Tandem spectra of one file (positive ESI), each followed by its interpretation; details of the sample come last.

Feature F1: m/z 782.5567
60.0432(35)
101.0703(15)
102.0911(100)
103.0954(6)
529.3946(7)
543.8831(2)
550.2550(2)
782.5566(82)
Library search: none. Formula: undetermined. Low-mass fragments fit 101.0703 C4H9N2O+, 60.0432 C2H6NO+. RT 422 s.

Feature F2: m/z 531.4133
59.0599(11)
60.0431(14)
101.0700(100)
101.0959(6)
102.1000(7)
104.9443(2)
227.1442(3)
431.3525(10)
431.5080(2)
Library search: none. Candidate ion formulas, none certain: C32H55N2O4+, score 0.16. Low-mass fragments fit 101.0700 C4H9N2O+, 60.0431 C2H6NO+, 59.0599 C2H7N2+. RT 423 s.

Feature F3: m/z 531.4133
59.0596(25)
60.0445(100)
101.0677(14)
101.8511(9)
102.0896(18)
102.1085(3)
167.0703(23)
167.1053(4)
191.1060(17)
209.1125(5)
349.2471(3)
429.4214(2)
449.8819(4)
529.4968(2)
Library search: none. Candidate ion formulas, none certain: C32H55N2O4+, score 0.14. Low-mass fragments fit 60.0445 C2H6NO+, 59.0596 C2H7N2+. RT 423 s.

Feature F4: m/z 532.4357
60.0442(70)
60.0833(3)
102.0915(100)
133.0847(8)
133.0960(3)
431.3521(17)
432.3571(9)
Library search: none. Candidate ion formulas, none certain: C33H58NO4+, score 0.79. Under C33H58NO4+: fragment formulas: 431.3521 C28H47O3+, 102.0915 C5H12NO+, 60.0442 C2H6NO+. RT 424 s.

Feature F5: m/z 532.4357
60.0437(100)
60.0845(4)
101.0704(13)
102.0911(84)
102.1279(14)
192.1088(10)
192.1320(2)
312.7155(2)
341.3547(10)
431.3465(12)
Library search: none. Formula: undetermined. Low-mass fragments fit 102.1279 C6H16N+, 101.0704 C4H9N2O+, 60.0437 C2H6NO+. RT 424 s.

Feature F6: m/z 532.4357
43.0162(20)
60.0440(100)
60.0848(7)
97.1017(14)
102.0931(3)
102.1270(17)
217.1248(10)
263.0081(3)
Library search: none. Formula: undetermined. Low-mass fragments fit 102.1270 C6H16N+, 97.1017 C7H13+, 60.0440 C2H6NO+. RT 424 s.

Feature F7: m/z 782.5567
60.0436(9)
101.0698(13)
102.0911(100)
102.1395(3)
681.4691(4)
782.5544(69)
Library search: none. Formula: undetermined. Low-mass fragments fit 101.0698 C4H9N2O+, 60.0436 C2H6NO+. RT 425 s.

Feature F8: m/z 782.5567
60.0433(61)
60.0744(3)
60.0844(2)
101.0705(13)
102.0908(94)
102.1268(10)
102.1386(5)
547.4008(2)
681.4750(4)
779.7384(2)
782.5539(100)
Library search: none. Formula: undetermined. Low-mass fragments fit 102.1268 C6H16N+, 101.0705 C4H9N2O+, 60.0433 C2H6NO+. RT 427 s.

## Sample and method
Organism or sample type: Thapsia garganica
Preparation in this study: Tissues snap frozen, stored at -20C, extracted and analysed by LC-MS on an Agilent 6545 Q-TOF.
Data set: Thapsia Chemical Defense
Keywords: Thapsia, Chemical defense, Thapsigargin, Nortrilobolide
